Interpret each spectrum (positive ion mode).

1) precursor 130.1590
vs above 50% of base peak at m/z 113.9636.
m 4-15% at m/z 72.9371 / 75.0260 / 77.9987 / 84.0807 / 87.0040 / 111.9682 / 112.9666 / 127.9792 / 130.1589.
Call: Composition C8H20N+; not identified further. A better scan would help confirm this. Some main peaks are unassigned, so the spectrum may be mixed. RT 679 s.

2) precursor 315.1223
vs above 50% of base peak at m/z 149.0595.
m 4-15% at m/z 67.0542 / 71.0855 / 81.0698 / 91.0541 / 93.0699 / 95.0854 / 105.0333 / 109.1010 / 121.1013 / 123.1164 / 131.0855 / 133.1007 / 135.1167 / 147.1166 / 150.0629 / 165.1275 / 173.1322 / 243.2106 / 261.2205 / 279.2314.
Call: [M+H]+ of C18H18O5, probably Diethylene glycol dibenzoate, O=C(OCCOCCOC(=O)c1ccccc1)c1ccccc1. RT 680 s.
Structure candidates for C18H18O5 [M+H]+, most likely first: 76% Diethylene glycol dibenzoate, O=C(OCCOCCOC(=O)c1ccccc1)c1ccccc1 | 24% not listed
Annotated peaks: 67.0542 C5H7+ | 71.0855 C5H11+ | 81.0698 C6H9+ | 91.0541 C7H7+ | 93.0699 C7H9+ | 95.0854 C7H11+ | 105.0333 C7H5O+ benzoyl | 109.1010 C8H13+ | 121.1013 C9H13+ (loss of C9H6O5) | 131.0855 C10H11+ (loss of C8H8O5) | 133.1007 C10H13+ (loss of C8H6O5) | 135.1167 C10H15+ (loss of C8H4O5) | 147.1166 C11H15+ (loss of C7H4O5) | 149.0595 C9H9O2+ (loss of C9H10O3)

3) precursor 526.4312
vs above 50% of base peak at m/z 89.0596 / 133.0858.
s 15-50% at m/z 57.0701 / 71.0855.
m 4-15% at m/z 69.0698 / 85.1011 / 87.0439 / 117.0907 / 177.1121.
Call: Tentatively CCCCCCCCCCCCCOCCOCCOCCOCCOCCOCCOCCO or a related isomer (C27H56O8, [M+NH4]+). Likely class: Organooxygen compounds. RT 680 s.
Structure candidates for C27H56O8 [M+NH4]+, most likely first: 69% CCCCCCCCCCCCCOCCOCCOCCOCCOCCOCCOCCO | 4% CC(C)CCCCCCCCCCOCCOCCOCCOCCOCCOCCOCCO | 27% not listed
Annotated peaks: 57.0701 C4H9+ | 69.0698 C5H9+ | 71.0855 C5H11+ | 85.1011 C6H13+ | 87.0439 C4H7O2+ | 117.0907 C6H13O2+

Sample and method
Organisms in the study include: Bacteria, Fungi
Instrument: Q Exactive Plus
Run details: material: wood shavings extract; extract: 50% methanol soak; method: reverse phase LC-MS/MS, Q Exactive Plus
Dataset: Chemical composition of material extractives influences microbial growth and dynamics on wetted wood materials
Keywords: metabolomics, built environment, wood
